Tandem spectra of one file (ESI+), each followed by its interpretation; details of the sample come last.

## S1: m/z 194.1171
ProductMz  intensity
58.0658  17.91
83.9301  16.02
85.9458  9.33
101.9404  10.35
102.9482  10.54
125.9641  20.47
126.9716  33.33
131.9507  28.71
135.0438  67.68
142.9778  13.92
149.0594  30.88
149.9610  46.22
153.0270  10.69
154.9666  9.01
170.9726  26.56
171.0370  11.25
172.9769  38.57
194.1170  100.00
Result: The ion is C11H16NO2+. A better scan would help confirm this. Some main peaks are unassigned, so the spectrum may be mixed. RT 0.1 min.

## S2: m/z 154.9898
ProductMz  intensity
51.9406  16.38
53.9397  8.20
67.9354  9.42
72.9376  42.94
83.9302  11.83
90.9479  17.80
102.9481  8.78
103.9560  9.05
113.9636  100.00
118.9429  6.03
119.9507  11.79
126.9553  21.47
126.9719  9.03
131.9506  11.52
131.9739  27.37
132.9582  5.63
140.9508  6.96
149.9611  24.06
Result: Likely inorganic or metal-containing ion. Estimated probability 0.80. RT 0.2 min.

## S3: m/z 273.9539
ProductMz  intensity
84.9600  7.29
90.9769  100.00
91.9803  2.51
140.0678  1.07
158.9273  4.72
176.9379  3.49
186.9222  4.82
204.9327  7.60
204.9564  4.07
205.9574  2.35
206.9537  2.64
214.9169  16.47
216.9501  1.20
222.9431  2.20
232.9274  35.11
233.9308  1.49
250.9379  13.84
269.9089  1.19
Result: Likely inorganic or metal-containing ion. Estimated probability 0.80. RT 0.2 min.

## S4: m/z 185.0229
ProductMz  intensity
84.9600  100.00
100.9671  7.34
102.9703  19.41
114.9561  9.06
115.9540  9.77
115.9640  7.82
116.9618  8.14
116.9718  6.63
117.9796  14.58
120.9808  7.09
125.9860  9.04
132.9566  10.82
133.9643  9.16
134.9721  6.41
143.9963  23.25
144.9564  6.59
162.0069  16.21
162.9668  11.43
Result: Likely calcium adduct ion: CaC5H9N2O3+. Estimated probability 0.93. RT 0.2 min.

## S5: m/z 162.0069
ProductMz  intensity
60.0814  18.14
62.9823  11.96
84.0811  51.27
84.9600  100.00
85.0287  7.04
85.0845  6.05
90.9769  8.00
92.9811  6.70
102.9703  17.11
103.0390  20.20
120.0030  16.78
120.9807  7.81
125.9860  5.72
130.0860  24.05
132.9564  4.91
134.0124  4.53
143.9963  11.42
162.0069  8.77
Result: Likely inorganic or metal-containing ion. A better scan would help confirm this. Estimated probability 0.78. RT 0.2 min.

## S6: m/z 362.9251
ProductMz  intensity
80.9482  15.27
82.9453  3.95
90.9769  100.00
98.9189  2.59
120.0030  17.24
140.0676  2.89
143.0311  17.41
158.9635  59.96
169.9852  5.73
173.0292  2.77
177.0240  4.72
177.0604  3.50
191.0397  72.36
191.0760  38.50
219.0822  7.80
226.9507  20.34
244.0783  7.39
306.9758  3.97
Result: Likely inorganic or metal-containing ion. Estimated probability 0.80. RT 0.2 min.

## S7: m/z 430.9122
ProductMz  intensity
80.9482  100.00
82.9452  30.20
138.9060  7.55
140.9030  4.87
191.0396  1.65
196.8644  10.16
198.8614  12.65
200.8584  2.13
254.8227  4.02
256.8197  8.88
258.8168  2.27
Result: Likely inorganic or metal-containing ion. Estimated probability 0.80. RT 0.2 min.

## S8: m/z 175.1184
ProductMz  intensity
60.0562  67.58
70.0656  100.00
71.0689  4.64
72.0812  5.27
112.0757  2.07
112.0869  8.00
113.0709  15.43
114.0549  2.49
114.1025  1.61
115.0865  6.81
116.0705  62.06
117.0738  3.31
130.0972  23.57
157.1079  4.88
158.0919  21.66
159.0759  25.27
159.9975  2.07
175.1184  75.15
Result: [M+H]+ of C6H14N4O2; best candidate, uncertain: Arginine, NC(N)=NCCCC(N)C(=O)O. Likely class: Carboxylic acids and derivatives. Estimated probability 0.68. RT 0.2 min.
Ranked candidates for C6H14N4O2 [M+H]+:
  Arginine, NC(N)=NCCCC(N)C(=O)O, p=0.68
  not listed, p=0.32
Peaks:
  70.0656: C4H8N+
  72.0812: C4H10N+
  112.0869: C5H10N3+
  113.0709: C5H9N2O+
  115.0865: C5H11N2O+
  116.0705: C5H10NO2+
  130.0972: C5H12N3O+
  157.1079: C6H13N4O+
  158.0919: C6H12N3O2+
  175.1184: precursor

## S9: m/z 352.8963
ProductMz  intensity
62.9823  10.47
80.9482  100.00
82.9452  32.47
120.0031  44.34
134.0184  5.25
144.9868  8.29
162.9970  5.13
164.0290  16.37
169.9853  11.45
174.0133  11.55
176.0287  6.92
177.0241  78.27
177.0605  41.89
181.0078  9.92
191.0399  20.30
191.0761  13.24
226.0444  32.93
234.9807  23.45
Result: Likely inorganic or metal-containing ion. A better scan would help confirm this. Estimated probability 0.78. RT 0.2 min.

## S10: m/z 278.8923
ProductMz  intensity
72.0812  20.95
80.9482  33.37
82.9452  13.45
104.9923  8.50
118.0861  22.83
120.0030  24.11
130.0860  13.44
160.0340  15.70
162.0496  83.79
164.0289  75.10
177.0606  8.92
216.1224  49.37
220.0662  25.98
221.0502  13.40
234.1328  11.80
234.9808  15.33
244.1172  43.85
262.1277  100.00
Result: No confident match or formula. RT 0.2 min.

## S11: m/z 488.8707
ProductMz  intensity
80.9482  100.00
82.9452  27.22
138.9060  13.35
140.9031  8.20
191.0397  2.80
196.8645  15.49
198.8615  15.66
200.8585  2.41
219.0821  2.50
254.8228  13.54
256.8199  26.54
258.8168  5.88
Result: Likely inorganic or metal-containing ion. Estimated probability 0.80. RT 0.3 min.

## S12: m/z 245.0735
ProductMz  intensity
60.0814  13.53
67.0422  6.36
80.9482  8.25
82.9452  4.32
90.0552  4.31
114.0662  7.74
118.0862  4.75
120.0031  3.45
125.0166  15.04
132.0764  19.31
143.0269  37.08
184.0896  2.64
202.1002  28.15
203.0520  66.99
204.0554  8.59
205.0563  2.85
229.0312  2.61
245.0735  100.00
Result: The ion is C7H14N2NaO6+. Another ion of the same compound would help confirm this. RT 0.3 min.

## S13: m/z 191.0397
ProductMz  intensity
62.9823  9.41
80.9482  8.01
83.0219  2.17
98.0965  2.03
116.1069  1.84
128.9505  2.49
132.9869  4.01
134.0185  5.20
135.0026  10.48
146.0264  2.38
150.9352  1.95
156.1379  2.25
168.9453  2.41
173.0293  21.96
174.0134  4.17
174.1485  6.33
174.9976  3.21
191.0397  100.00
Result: Precursor loses NH3 to 174.0134, H2O to 173.0293. RT 0.3 min.

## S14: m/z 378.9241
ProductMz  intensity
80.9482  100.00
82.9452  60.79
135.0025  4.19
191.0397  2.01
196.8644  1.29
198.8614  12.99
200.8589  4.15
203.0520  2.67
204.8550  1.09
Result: Likely inorganic or metal-containing ion. Estimated probability 0.80. RT 0.3 min.

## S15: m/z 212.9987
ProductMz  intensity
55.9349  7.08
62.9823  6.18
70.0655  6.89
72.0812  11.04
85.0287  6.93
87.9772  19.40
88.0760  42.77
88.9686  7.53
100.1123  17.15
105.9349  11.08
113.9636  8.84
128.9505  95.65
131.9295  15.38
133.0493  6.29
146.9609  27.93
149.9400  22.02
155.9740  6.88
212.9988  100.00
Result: Likely inorganic or metal-containing ion. Estimated probability 0.80. RT 0.3 min.

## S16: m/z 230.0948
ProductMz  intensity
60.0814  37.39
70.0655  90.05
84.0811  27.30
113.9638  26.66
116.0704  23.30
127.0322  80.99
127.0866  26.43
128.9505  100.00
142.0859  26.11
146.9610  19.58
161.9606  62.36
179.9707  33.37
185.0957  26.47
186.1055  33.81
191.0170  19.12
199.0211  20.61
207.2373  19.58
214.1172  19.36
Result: The ion is C9H16N3O2S+. Likely class: Carboxylic acids and derivatives. A better scan would help confirm this. Estimated probability 0.97. RT 0.3 min.
Ranked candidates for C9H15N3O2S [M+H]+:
  Ergothioneine, C[N+](C)(C)C(Cc1cnc([S-])[nH]1)C(=O)O, p=0.30
  not listed, p=0.70
Peaks:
  60.0814: C3H10N+
  70.0655: C4H8N+
  84.0811: C5H10N+
  113.9638: C3NO2S+
  116.0704: C5H10NO2+
  127.0322: C5H7N2S+
  127.0866: C6H11N2O+
  142.0859: C7H12NO2+
  186.1055: C8H16N3S+

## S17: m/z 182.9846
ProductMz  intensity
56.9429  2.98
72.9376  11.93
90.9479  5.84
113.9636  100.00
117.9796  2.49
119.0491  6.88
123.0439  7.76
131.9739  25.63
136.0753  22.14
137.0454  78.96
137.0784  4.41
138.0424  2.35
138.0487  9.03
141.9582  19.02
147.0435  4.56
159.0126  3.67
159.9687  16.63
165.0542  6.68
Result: Likely iron adduct ion: FeC5H7N2O2+. Estimated probability 0.77. RT 0.3 min.

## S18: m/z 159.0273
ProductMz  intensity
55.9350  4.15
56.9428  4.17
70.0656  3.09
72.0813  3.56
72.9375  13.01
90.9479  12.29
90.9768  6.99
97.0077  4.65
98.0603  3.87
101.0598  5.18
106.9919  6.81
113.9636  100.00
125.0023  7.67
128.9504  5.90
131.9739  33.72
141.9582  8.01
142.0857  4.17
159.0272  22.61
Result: Likely inorganic or metal-containing ion. A better scan would help confirm this. Estimated probability 0.78. RT 0.3 min.

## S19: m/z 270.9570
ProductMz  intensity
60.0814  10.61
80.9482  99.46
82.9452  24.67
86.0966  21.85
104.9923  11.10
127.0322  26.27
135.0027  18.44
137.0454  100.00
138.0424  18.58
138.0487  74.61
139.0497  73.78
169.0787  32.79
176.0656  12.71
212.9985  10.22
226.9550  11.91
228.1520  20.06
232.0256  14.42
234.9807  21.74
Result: Likely inorganic or metal-containing ion. A better scan would help confirm this. Estimated probability 0.78. RT 0.3 min.

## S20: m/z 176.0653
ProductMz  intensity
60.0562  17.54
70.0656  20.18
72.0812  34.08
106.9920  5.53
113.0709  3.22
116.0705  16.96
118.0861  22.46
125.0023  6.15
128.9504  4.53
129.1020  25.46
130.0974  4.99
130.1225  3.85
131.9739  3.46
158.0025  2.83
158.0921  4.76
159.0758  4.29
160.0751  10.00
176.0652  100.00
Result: Small ions: 113.0709 C5H9N2O+. RT 0.4 min.

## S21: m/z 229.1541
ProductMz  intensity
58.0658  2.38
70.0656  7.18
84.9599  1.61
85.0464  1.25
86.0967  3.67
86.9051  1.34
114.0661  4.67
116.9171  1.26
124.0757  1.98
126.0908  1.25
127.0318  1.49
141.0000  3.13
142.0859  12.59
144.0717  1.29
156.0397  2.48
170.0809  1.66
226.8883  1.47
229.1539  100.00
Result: Ion formula probably C11H21N2O3+. Estimated probability 0.53. RT 0.4 min.
Peaks:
  58.0658: C3H8N+
  70.0656: C4H8N+
  86.0967: C5H12N+
  124.0757: C7H10NO+
  126.0908: C7H12NO+
  142.0859: C7H12NO2+
  170.0809: C8H12NO3+
  229.1539: precursor

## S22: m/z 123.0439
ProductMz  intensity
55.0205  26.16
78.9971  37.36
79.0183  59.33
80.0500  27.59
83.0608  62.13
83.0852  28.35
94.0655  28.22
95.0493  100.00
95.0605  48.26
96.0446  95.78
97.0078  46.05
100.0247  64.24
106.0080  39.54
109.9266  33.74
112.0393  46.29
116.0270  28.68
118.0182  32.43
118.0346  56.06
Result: The ion is C7H7O2+. A better scan would help confirm this. RT 0.4 min.

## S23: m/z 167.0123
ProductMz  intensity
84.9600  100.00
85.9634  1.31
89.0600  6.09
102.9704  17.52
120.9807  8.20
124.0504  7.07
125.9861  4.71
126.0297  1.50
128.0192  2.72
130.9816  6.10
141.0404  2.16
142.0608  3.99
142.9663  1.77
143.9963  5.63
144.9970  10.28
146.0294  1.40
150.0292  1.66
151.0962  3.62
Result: Likely inorganic or metal-containing ion. Estimated probability 0.80. RT 0.4 min.

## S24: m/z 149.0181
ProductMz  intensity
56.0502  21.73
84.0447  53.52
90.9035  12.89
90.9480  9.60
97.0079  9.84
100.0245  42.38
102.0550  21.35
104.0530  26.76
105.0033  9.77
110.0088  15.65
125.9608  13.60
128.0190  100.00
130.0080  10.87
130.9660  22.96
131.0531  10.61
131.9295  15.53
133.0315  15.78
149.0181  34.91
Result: Unknown. RT 0.4 min.

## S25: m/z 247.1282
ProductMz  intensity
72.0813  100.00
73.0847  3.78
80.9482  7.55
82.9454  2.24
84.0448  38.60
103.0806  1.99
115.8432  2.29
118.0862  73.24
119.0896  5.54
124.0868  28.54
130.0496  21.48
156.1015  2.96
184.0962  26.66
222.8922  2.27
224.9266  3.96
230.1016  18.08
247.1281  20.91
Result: [M+H]+ of C10H18N2O5; best candidate, uncertain: gamma-glutamylvaline, CC(C)C(NC(=O)CCC(N)C(=O)O)C(=O)O. Likely class: Carboxylic acids and derivatives. Estimated probability 0.70. RT 0.5 min.
Ranked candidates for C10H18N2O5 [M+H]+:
  gamma-glutamylvaline, CC(C)C(NC(=O)CCC(N)C(=O)O)C(=O)O, p=0.70
  2-amino-5-[[(1S)-1-carboxybutyl]amino]-5-oxopentanoic acid, CCCC(NC(=O)CCC(N)C(=O)O)C(=O)O, p=0.04
  not listed, p=0.26
Peaks:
  72.0813: C4H10N+
  84.0448: C4H6NO+
  118.0862: C5H12NO2+
  130.0496: C5H8NO3+
  184.0962: C9H14NO3+
  230.1016: C10H16NO5+
  247.1281: precursor

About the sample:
Source: Homo sapiens
Mass spectrometer: Q Exactive
Material: blood plasma
Study: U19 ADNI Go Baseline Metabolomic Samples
Keywords: plasma
Repository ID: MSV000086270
